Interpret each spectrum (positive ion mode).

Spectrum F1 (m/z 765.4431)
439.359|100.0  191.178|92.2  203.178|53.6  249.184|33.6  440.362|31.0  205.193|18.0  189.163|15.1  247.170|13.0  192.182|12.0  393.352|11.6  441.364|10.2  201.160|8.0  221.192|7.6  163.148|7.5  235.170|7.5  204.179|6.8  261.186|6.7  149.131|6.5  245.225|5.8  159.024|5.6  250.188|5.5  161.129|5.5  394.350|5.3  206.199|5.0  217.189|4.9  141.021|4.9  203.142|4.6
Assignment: Composition C41H65O13+; not identified further. Likely class: Prenol lipids. It comes off at 5.4 min.
Assigned peaks: 393.352 = C29H45+; 249.184 = C16H25O2+; 247.170 = C16H23O2+; 245.225 = C18H29+; 205.193 = C15H25+; 203.178 = C15H23+; 203.142 = C14H19O+; 191.178 = C14H23+; 189.163 = C14H21+; 163.148 = C12H19+; 149.131 = C11H17+

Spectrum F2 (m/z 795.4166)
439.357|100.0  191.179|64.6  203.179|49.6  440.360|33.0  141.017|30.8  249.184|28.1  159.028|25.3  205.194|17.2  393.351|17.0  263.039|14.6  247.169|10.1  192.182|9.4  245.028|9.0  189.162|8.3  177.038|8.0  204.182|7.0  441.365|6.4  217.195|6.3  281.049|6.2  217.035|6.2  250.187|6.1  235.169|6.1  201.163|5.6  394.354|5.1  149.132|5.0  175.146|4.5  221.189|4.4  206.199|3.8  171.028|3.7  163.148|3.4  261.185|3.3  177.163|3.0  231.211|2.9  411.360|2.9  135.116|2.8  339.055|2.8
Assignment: Tentatively Betavulgaroside IV, CC1(C)CCC2(C(=O)O)CCC3(C)C(=CCC4C5(C)CCC(OC6OC(C(=O)O)C(O)C(OC(OCC(=O)O)C(O)C(=O)O)C6O)C(C)(C)C5CCC43C)C2C1 or a related isomer (C41H62O15, [M+H]+). It comes off at 5.4 min.
Ranked candidates for C41H62O15 [M+H]+: 0.69 Betavulgaroside IV, CC1(C)CCC2(C(=O)O)CCC3(C)C(=CCC4C5(C)CCC(OC6OC(C(=O)O)C(O)C(OC(OCC(=O)O)C(O)C(=O)O)C6O)C(C)(C)C5CCC43C)C2C1; 0.31 something else
Assigned peaks: 439.357 = C30H47O2+; 393.351 = C29H45+; 281.049 = C9H13O10+; 263.039 = C9H11O9+; 249.184 = C16H25O2+; 247.169 = C16H23O2+; 245.028 = C9H9O8+; 235.169 = C15H23O2+; 221.189 = C15H25O+; 217.195 = C16H25+; 217.035 = C8H9O7+; 205.194 = C15H25+; 203.179 = C15H23+; 201.163 = C15H21+; 191.179 = C14H23+; 189.162 = C14H21+; 177.038 = C6H9O6+; 175.146 = C13H19+; 159.028 = C6H7O5+; 149.132 = C11H17+; 141.017 = C6H5O4+

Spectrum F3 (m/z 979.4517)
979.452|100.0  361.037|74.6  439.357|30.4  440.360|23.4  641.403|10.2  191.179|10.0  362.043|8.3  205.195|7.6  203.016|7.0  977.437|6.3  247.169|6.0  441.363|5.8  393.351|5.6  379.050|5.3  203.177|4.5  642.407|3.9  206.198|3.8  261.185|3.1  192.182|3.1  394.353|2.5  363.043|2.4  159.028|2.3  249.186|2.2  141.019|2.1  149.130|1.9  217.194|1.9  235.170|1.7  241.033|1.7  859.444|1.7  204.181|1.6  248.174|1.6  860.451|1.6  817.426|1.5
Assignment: [M+Na]+ of C47H72O20; probably Betavulgaroside III, CC1(C)CCC2(C(=O)OC3OC(CO)C(O)C(O)C3O)CCC3(C)C(=CCC4C5(C)CCC(OC6OC(C(=O)O)C(O)C(OC(OCC(=O)O)C(O)C(=O)O)C6O)C(C)(C)C5CCC43C)C2C1 or a near isomer. Likely class: Prenol lipids. It comes off at 5.5 min.
Ranked candidates for C47H72O20 [M+Na]+: 0.75 Betavulgaroside III, CC1(C)CCC2(C(=O)OC3OC(CO)C(O)C(O)C3O)CCC3(C)C(=CCC4C5(C)CCC(OC6OC(C(=O)O)C(O)C(OC(OCC(=O)O)C(O)C(=O)O)C6O)C(C)(C)C5CCC43C)C2C1; 0.25 something else
Assigned peaks: 979.452 = precursor; 439.357 = C30H47O2+; 393.351 = C29H45+; 261.185 = C17H25O2+; 247.169 = C16H23O2+; 205.195 = C15H25+; 203.016 = C5H8NaO7+; 191.179 = C14H23+

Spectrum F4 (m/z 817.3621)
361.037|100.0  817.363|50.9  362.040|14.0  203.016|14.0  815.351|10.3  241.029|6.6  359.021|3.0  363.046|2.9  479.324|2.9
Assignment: Best ion formula, uncertain: C40H58NaO16+. It comes off at 5.6 min.
Assigned peaks: 817.363 = precursor; 241.029 = C8H10NaO7+; 203.016 = C5H8NaO7+

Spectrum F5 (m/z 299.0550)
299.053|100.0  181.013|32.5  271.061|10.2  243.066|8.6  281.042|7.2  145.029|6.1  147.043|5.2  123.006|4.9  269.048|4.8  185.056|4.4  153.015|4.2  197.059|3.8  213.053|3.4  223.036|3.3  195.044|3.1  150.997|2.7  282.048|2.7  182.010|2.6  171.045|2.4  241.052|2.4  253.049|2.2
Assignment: Losses from the precursor: C3H2O3 to 213.053. It comes off at 5.7 min.

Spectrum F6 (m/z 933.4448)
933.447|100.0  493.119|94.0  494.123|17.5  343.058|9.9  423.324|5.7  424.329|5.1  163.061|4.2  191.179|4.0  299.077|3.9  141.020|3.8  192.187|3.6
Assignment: Ion C46H70NaO18+, likely [M+Na]+ of C46H70O18; structure open. It comes off at 5.7 min.

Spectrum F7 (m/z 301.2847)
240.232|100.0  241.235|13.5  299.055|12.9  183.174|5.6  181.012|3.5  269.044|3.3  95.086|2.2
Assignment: [M+H]+ of C17H36N2O2; probably lauramidopropyl dimethylamine oxide, CCCCCCCCCCCC(=O)NCCC[N+](C)(C)[O-] or a near isomer. Likely class: Fatty Acyls. It comes off at 5.8 min.
Ranked candidates for C17H36N2O2 [M+H]+: 0.75 lauramidopropyl dimethylamine oxide, CCCCCCCCCCCC(=O)NCCC[N+](C)(C)[O-]; 0.25 something else
Assigned peaks: 240.232 = C15H30NO+ loss of C2H7NO; 183.174 = C12H23O+

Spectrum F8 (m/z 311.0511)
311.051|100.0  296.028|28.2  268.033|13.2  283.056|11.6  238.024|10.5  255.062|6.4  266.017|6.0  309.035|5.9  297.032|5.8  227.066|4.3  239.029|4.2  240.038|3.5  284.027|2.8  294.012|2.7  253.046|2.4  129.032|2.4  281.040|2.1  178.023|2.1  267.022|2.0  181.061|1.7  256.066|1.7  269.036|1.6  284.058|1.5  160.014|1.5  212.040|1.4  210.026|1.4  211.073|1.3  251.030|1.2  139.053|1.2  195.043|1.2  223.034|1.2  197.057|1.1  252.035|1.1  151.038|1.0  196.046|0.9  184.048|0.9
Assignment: Ranked ion formulas (unconfirmed): C10H16O9P+, score 0.11; C15H12NaO6+, score 0.09. Losses from the precursor: CO to 283.056. It comes off at 6.0 min.

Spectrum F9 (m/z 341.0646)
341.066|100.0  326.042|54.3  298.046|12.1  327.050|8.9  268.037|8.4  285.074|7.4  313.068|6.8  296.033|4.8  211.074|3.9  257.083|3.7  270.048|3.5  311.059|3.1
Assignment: Best ion formula, uncertain: C18H13O7+. It comes off at 6.1 min.
Assigned peaks: 341.066 = precursor; 327.050 = C17H11O7+ loss of CH2; 326.042 = C17H10O7+•; 313.068 = C17H13O6+ loss of CO; 298.046 = C16H10O6+•; 285.074 = C16H13O5+ loss of C2O2; 268.037 = C15H8O5+•; 211.074 = C14H11O2+

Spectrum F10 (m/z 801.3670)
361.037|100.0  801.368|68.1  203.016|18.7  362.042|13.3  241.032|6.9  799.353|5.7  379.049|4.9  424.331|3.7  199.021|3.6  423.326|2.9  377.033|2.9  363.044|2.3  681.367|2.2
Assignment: Ion C40H58NaO15+, likely [M+Na]+ of C40H58O15; structure open. It comes off at 6.1 min.
Ranked candidates for C40H58O15 [M+Na]+: 0.16 C=C1CCC2(C(=O)O)CCC3(C)C(=CCC4C5(C)CCC(OC6OC(C(=O)O)C(O)C(OC(OCC(=O)O)C(O)C(=O)O)C6O)C(C)(C)C5CCC43C)C2C1 (in silico); 0.03 CC12CCC3(C(=O)O)C(C1)C1=CCC4C5(C)CCC(OC6OC(C(=O)O)C(O)C(OC(OCC(=O)O)C(O)C(=O)O)C6O)C(C)(C)C5CCC4(C)C1(C)CC23 (in silico); 0.81 something else
Assigned peaks: 801.368 = precursor; 203.016 = C5H8NaO7+

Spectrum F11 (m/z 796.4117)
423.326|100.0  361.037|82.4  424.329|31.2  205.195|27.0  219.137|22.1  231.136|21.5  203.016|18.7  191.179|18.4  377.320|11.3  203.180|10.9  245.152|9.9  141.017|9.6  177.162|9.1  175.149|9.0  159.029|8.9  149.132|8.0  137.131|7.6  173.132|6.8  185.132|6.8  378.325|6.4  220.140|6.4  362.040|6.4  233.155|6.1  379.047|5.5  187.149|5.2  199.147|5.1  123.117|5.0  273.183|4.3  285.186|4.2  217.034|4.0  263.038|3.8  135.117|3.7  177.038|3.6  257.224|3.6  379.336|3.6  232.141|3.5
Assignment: Best ion formula, uncertain: C40H62NO15+. This ion alone may not settle the call. It comes off at 6.1 min.
Assigned peaks: 423.326 = C29H43O2+; 379.047 = C13H15O13+; 377.320 = C28H41+; 361.037 = C13H13O12+; 273.183 = C18H25O2+; 245.152 = C16H21O2+; 231.136 = C15H19O2+; 219.137 = C14H19O2+; 205.195 = C15H25+; 199.147 = C15H19+; 191.179 = C14H23+; 185.132 = C14H17+; 177.162 = C13H21+; 173.132 = C13H17+; 159.029 = C6H7O5+; 149.132 = C11H17+; 141.017 = C6H5O4+; 137.131 = C10H17+; 123.117 = C9H15+

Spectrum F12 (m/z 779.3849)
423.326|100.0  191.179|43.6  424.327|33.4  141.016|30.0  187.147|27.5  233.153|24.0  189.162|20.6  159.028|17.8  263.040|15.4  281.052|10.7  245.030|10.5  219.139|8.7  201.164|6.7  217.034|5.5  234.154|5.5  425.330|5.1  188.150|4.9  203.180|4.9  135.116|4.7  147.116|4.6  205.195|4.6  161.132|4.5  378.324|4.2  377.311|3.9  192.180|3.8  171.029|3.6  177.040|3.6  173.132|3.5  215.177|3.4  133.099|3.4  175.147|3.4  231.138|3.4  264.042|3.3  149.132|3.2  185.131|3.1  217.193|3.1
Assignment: Best ion formula, uncertain: C40H59O15+. It comes off at 6.2 min.
Assigned peaks: 423.326 = C29H43O2+; 263.040 = C9H11O9+; 245.030 = C9H9O8+; 233.153 = C15H21O2+; 217.034 = C8H9O7+; 205.195 = C15H25+; 201.164 = C15H21+; 191.179 = C14H23+; 189.162 = C14H21+; 187.147 = C14H19+; 161.132 = C12H17+; 159.028 = C6H7O5+; 147.116 = C11H15+; 141.016 = C6H5O4+; 135.116 = C10H15+

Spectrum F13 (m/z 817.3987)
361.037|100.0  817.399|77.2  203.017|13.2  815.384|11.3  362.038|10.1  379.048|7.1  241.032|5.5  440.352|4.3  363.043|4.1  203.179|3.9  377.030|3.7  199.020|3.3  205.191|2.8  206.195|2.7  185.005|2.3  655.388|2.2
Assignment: [M+Na]+ of C41H62O15; probably Betavulgaroside IV, CC1(C)CCC2(C(=O)O)CCC3(C)C(=CCC4C5(C)CCC(OC6OC(C(=O)O)C(O)C(OC(OCC(=O)O)C(O)C(=O)O)C6O)C(C)(C)C5CCC43C)C2C1 or a near isomer. Likely class: Prenol lipids. It comes off at 6.5 min.
Ranked candidates for C41H62O15 [M+Na]+: 0.70 Betavulgaroside IV, CC1(C)CCC2(C(=O)O)CCC3(C)C(=CCC4C5(C)CCC(OC6OC(C(=O)O)C(O)C(OC(OCC(=O)O)C(O)C(=O)O)C6O)C(C)(C)C5CCC43C)C2C1; 0.30 something else

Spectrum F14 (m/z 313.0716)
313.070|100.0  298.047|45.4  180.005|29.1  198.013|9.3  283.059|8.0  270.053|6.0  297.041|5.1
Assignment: Tentatively Betavulgarin, COc1c2c(cc3occ(-c4ccccc4O)c(=O)c13)OCO2 or a related isomer (C17H12O6, [M+H]+). It comes off at 6.6 min.
Ranked candidates for C17H12O6 [M+H]+: 0.28 Betavulgarin, COc1c2c(cc3occ(-c4ccccc4O)c(=O)c13)OCO2; 0.72 something else
Assigned peaks: 313.070 = precursor; 298.047 = C16H10O6+•; 283.059 = C16H11O5+ loss of CH2O; 270.053 = C15H10O5+•

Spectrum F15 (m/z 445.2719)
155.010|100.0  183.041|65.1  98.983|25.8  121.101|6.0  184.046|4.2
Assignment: Ranked ion formulas (unconfirmed): C23H42O6P+, score 0.44. Fragments with one fitting formula: 121.101 C9H13+. It comes off at 7.4 min.

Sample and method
Source given for the study: food metagenome
Instrument: maXis
Material: Chard_raw
Project: Qemistree Food data set with inputs
Keywords: food, metabolome, Global FoodOmics
